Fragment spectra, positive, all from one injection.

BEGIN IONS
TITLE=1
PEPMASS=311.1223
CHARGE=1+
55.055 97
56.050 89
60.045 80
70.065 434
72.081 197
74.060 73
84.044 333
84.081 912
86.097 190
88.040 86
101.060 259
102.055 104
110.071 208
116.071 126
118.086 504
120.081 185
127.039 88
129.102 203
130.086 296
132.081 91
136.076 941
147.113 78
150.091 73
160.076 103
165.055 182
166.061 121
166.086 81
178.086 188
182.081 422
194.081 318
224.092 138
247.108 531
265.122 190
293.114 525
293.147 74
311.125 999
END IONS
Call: Ion C14H19N2O6+, likely [M+H]+ of C14H18N2O6; structure open. Estimated probability 0.76. RT = 0.5 min.
Chance of each structure for C14H18N2O6 [M+H]+: 0.10 alpha-Glutamyl-Tyrosine, NC(CCC(=O)O)C(=O)NC(Cc1ccc(O)cc1)C(=O)O; 0.04 Glutamyltyrosine, NC(CCC(=O)NC(Cc1ccc(O)cc1)C(=O)O)C(=O)O; 0.86 not listed
Fragment ions: m/z 55.055 C4H7+; m/z 56.050 C3H6N+; m/z 60.045 C2H6NO+; m/z 70.065 C4H8N+; m/z 72.081 C4H10N+; m/z 74.060 C3H8NO+; m/z 84.044 C4H6NO+; m/z 84.081 C5H10N+; m/z 86.097 C5H12N+; m/z 88.040 C3H6NO2+; m/z 101.060 C5H9O2+; m/z 102.055 C4H8NO2+; m/z 116.071 C5H10NO2+; m/z 118.086 C5H12NO2+; m/z 120.081 C8H10N+; m/z 127.039 C6H7O3+; m/z 129.102 C6H13N2O+; m/z 130.086 C6H12NO2+; m/z 132.081 C9H10N+; m/z 136.076 C8H10NO+; m/z 147.113 C6H15N2O2+; m/z 150.091 C9H12NO+; m/z 160.076 C10H10NO+; m/z 165.055 C9H9O3+; m/z 166.086 C9H12NO2+; m/z 178.086 C10H12NO2+; m/z 182.081 C9H12NO3+; m/z 194.081 C10H12NO3+; m/z 224.092 C11H14NO4+ (C3H5NO2 lost); m/z 247.108 C13H15N2O3+ (CH2O2 + H2O lost); m/z 293.114 C14H17N2O5+ (H2O lost); m/z 311.125 C14H19N2O6+ (precursor)

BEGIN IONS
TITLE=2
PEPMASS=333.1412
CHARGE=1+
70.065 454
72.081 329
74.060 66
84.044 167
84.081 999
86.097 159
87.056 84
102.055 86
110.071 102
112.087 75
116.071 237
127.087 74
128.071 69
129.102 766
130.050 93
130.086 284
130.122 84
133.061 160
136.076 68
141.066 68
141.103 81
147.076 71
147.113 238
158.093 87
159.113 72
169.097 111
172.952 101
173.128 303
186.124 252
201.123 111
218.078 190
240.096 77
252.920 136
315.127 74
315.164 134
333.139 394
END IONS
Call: Tentative formulas, best first: C12H21N4O7+ 0.43. Fragments with one fitting formula: 169.097 C8H13N2O2+, 159.113 C7H15N2O2+, 158.093 C6H12N3O2+, 147.113 C6H15N2O2+, 147.076 C5H11N2O3+, 141.103 C7H13N2O+, 141.066 C6H9N2O2+, 136.076 C8H10NO+, 130.122 C7H16NO+, 130.086 C6H12NO2+, 130.050 C5H8NO3+, 129.102 C6H13N2O+, 128.071 C6H10NO2+, 127.087 C6H11N2O+, 116.071 C5H10NO2+, 112.087 C5H10N3+, 110.071 C5H8N3+, 102.055 C4H8NO2+, 87.056 C3H7N2O+, 86.097 C5H12N+, 84.081 C5H10N+, 84.044 C4H6NO+, 74.060 C3H8NO+, 72.081 C4H10N+, 70.065 C4H8N+. RT = 0.4 min

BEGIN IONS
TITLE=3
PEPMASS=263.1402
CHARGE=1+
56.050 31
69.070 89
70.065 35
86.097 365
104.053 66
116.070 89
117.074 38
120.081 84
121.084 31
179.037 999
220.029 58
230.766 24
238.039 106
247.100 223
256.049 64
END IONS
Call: Fragments with one fitting formula: 120.081 C8H10N+, 116.070 C5H10NO2+, 86.097 C5H12N+, 69.070 C5H9+. RT = 1.7 min

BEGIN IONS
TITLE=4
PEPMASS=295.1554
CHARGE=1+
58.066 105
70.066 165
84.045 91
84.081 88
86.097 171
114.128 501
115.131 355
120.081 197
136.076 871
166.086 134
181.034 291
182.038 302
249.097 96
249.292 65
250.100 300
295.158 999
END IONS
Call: Fragments with one fitting formula: 136.076 C8H10NO+, 120.081 C8H10N+, 114.128 C7H16N+, 86.097 C5H12N+, 84.081 C5H10N+, 84.045 C4H6NO+, 70.066 C4H8N+, 58.066 C3H8N+. RT = 1.5 min

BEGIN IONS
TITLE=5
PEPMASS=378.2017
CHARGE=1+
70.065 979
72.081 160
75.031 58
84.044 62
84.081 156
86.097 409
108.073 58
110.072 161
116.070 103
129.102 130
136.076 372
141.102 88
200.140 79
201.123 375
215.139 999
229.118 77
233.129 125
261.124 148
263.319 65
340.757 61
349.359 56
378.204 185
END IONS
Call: Tentatively Tyr-Pro-Val, CC(C)C(NC(=O)C1CCCN1C(=O)C(N)Cc1ccc(O)cc1)C(=O)O or a related isomer (C19H27N3O5, [M+H]+). Estimated probability 0.63. RT = 2.1 min.
Chance of each structure for C19H27N3O5 [M+H]+: 0.63 Tyr-Pro-Val, CC(C)C(NC(=O)C1CCCN1C(=O)C(N)Cc1ccc(O)cc1)C(=O)O; 0.03 Pro-Tyr-Val, CC(C)C(NC(=O)C(Cc1ccc(O)cc1)NC(=O)C1CCCN1)C(=O)O; 0.34 not listed
Fragment ions: m/z 70.065 C4H8N+; m/z 72.081 C4H10N+; m/z 84.044 C4H6NO+; m/z 84.081 C5H10N+; m/z 86.097 C5H12N+; m/z 110.072 C5H8N3+; m/z 116.070 C5H10NO2+; m/z 129.102 C6H13N2O+; m/z 136.076 C8H10NO+; m/z 141.102 C7H13N2O+; m/z 200.140 C9H18N3O2+; m/z 201.123 C9H17N2O3+; m/z 215.139 C10H19N2O3+; m/z 229.118 C10H17N2O4+; m/z 233.129 C13H17N2O2+; m/z 261.124 C14H17N2O3+; m/z 378.204 C19H28N3O5+ (precursor)

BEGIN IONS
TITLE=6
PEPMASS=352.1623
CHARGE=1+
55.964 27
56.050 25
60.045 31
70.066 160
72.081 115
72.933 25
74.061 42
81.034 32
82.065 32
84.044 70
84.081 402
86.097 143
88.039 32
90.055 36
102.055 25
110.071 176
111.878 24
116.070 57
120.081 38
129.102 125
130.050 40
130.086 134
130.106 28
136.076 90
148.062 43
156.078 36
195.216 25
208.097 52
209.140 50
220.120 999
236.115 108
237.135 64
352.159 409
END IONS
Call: Neutral losses: C5H8O4 to 220.120. Fragments with one fitting formula: 136.076 C8H10NO+, 130.086 C6H12NO2+, 116.070 C5H10NO2+, 110.071 C5H8N3+, 86.097 C5H12N+, 84.081 C5H10N+, 84.044 C4H6NO+, 72.081 C4H10N+, 70.066 C4H8N+. RT = 0.4 min

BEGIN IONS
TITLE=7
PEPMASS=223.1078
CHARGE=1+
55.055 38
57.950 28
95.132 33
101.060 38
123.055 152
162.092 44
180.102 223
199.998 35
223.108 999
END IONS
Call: Likely 5-(3-carbamoylpyridin-1-ium-1-yl)pentanoic acid, NC(=O)c1ccc[n+](CCCCC(=O)O)c1 (C11H15N2O3, [M]+). Estimated probability 0.73. RT = 1.7 min.
Chance of each structure for C11H15N2O3 [M]+: 0.73 5-(3-carbamoylpyridin-1-ium-1-yl)pentanoic acid, NC(=O)c1ccc[n+](CCCCC(=O)O)c1; 0.05 5-(4-carbamoylpyridin-1-ium-1-yl)pentanoic acid, NC(=O)c1cc[n+](CCCCC(=O)O)cc1; 0.22 not listed
Fragment ions: m/z 55.055 C4H7+; m/z 101.060 C5H9O2+; m/z 123.055 C6H7N2O+; m/z 162.092 C10H12NO+ (CH3NO2 lost); m/z 180.102 C10H14NO2+ (HNCO lost); m/z 223.108 C11H15N2O3+ (precursor)

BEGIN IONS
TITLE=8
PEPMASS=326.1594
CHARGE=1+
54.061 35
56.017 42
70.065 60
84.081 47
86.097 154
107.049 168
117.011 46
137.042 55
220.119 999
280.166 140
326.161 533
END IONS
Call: Tentative composition C17H20N5O2+. Estimated probability 0.67. RT = 1.6 min.
Chance of each structure for C17H19N5O2 [M+H]+: 0.43 4-[[[9-(oxan-2-yl)purin-6-yl]amino]methyl]phenol, Oc1ccc(CNc2ncnc3c2ncn3C2CCCCO2)cc1; 0.03 2-[[[9-(oxan-2-yl)purin-6-yl]amino]methyl]phenol, Oc1ccccc1CNc1ncnc2c1ncn2C1CCCCO1; 0.54 not listed
Fragment ions: m/z 70.065 C4H8N+; m/z 84.081 C5H10N+; m/z 86.097 C5H12N+; m/z 107.049 C7H7O+; m/z 220.119 C10H14N5O+; m/z 326.161 C17H20N5O2+ (precursor)

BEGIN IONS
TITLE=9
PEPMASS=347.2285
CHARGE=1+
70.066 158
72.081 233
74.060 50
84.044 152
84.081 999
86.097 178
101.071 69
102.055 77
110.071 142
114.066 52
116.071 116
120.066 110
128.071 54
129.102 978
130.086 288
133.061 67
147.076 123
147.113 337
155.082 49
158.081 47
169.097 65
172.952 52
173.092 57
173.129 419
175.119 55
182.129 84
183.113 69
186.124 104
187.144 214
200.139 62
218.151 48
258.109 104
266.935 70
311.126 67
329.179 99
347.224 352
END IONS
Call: Tentatively serylisoleucyllysine, CCC(C)C(NC(=O)C(N)CO)C(=O)NC(CCCCN)C(=O)O or a related isomer (C15H30N4O5, [M+H]+). Class: Polypeptides. Estimated probability 0.52. RT = 0.4 min.
Chance of each structure for C15H30N4O5 [M+H]+: 0.13 isoleucylseryllysine, CCC(C)C(N)C(=O)NC(CO)C(=O)NC(CCCCN)C(=O)O; 0.09 Leu-Ser-Lys, CC(C)CC(N)C(=O)NC(CO)C(=O)NC(CCCCN)C(=O)O; 0.06 serylisoleucyllysine, CCC(C)C(NC(=O)C(N)CO)C(=O)NC(CCCCN)C(=O)O; 0.05 serylleucyllysine, CC(C)CC(NC(=O)C(N)CO)C(=O)NC(CCCCN)C(=O)O; 0.67 not listed
Fragment ions: m/z 70.066 C4H8N+; m/z 72.081 C4H10N+; m/z 74.060 C3H8NO+; m/z 84.044 C4H6NO+; m/z 84.081 C5H10N+; m/z 86.097 C5H12N+; m/z 101.071 C4H9N2O+; m/z 102.055 C4H8NO2+; m/z 110.071 C5H8N3+; m/z 114.066 C4H8N3O+; m/z 116.071 C5H10NO2+; m/z 120.066 C4H10NO3+; m/z 128.071 C6H10NO2+; m/z 129.102 C6H13N2O+; m/z 130.086 C6H12NO2+; m/z 133.061 C4H9N2O3+; m/z 147.076 C5H11N2O3+; m/z 147.113 C6H15N2O2+; m/z 155.082 C7H11N2O2+; m/z 158.081 C7H12NO3+; m/z 169.097 C8H13N2O2+; m/z 173.092 C7H13N2O3+; m/z 173.129 C8H17N2O2+; m/z 175.119 C6H15N4O2+; m/z 182.129 C9H16N3O+; m/z 183.113 C9H15N2O2+; m/z 186.124 C8H16N3O2+; m/z 187.144 C9H19N2O2+; m/z 200.139 C9H18N3O2+; m/z 218.151 C9H20N3O3+

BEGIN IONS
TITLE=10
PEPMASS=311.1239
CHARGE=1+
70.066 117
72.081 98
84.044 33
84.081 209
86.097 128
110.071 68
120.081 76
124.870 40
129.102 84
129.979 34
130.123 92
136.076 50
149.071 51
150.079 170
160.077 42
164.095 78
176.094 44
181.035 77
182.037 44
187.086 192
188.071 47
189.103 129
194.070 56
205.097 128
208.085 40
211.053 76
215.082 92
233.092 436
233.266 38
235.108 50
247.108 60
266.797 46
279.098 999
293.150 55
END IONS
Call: Tentative composition C14H19N2O6+. Estimated probability 0.70. RT = 2.1 min.
Fragment ions: m/z 70.066 C4H8N+; m/z 72.081 C4H10N+; m/z 84.081 C5H10N+; m/z 86.097 C5H12N+; m/z 120.081 C8H10N+; m/z 129.102 C6H13N2O+; m/z 136.076 C8H10NO+; m/z 149.071 C8H9N2O+; m/z 150.079 C8H10N2O+•; m/z 160.077 C10H10NO+; m/z 187.086 C11H11N2O+; m/z 188.071 C11H10NO2+; m/z 189.103 C11H13N2O+; m/z 205.097 C11H13N2O2+; m/z 215.082 C12H11N2O2+ (C2H8O4 lost); m/z 233.092 C12H13N2O3+ (C2H6O3 lost); m/z 235.108 C12H15N2O3+ (C2H4O3 lost); m/z 247.108 C13H15N2O3+ (CH2O2 + H2O lost); m/z 279.098 C13H15N2O5+ (CH4O lost)

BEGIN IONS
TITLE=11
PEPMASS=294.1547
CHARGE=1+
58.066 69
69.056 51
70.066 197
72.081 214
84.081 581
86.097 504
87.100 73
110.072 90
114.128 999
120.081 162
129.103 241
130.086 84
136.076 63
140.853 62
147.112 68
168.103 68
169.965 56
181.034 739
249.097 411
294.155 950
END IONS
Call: Tentative composition C12H24NO7+. The call may need more than this one scan. Estimated probability 0.72. RT = 2.3 min.
Chance of each structure for C12H23NO7 [M+H]+: 0.28 CC(C)CC(NC(C=O)C(O)C(O)C(O)CO)C(=O)O; 0.04 CC(C)CC(NCC(=O)C(O)C(O)C(O)CO)C(=O)O; 0.68 not listed
Fragment ions: m/z 58.066 C3H8N+; m/z 70.066 C4H8N+; m/z 72.081 C4H10N+; m/z 84.081 C5H10N+; m/z 86.097 C5H12N+; m/z 114.128 C7H16N+; m/z 120.081 C8H10N+; m/z 130.086 C6H12NO2+; m/z 136.076 C8H10NO+; m/z 168.103 C9H14NO2+; m/z 181.034 C5H9O7+; m/z 249.097 C10H17O7+ (C2H7N lost); m/z 294.155 C12H24NO7+ (precursor)

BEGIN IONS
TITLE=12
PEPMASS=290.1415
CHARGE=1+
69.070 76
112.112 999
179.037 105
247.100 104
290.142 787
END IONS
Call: Ion formula C16H21ClN3+; adduct and structure open. Class: Quinolines and derivatives. Estimated probability 0.92. RT = 1.5 min.
Chance of each structure: 0.30 Cletoquine, CC(CCCNCCO)Nc1ccnc2cc(Cl)ccc12 as [M+H-H2O]+; 0.05 C=CNCCCC(C)Nc1ccnc2cc(Cl)ccc12 as [M+H]+ (in silico); 0.65 not listed
Fragment ions: m/z 69.070 C5H9+; m/z 112.112 C7H14N+; m/z 179.037 C9H8ClN2+; m/z 247.100 C14H16ClN2+ (C2H5N lost); m/z 290.142 C16H21ClN3+ (precursor)

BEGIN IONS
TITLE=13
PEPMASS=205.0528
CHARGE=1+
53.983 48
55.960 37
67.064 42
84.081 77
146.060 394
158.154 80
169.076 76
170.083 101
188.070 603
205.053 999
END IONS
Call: Neutral losses: HCl to 169.076. RT = 1.1 min

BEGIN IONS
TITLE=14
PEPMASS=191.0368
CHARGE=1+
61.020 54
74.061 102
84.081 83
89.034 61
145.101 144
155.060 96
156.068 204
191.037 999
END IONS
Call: Ion C10H8ClN2+, likely [M+H]+ of C10H7ClN2; structure open. RT = 2.2 min

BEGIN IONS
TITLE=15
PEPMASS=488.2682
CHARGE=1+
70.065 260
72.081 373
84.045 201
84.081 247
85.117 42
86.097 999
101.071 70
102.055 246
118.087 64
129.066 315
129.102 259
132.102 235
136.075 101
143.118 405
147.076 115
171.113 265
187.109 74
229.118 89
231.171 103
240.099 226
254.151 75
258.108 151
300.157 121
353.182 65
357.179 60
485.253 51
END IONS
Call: Fragments with one fitting formula: 171.113 C8H15N2O2+, 147.076 C5H11N2O3+, 143.118 C7H15N2O+, 136.075 C8H10NO+, 132.102 C6H14NO2+, 129.102 C6H13N2O+, 129.066 C5H9N2O2+, 118.087 C5H12NO2+, 102.055 C4H8NO2+, 101.071 C4H9N2O+, 86.097 C5H12N+, 84.081 C5H10N+, 84.045 C4H6NO+, 72.081 C4H10N+, 70.065 C4H8N+. RT = 2.2 min

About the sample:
Sample origin: Homo sapiens
MS platform: Q Exactive
This injection: clinical group: rheumatoid arthritis; treatment: Rox diet; time: 14 days before diet; material: feces
Study: Pilot Data - Human Rheumatoid arthritis
MassIVE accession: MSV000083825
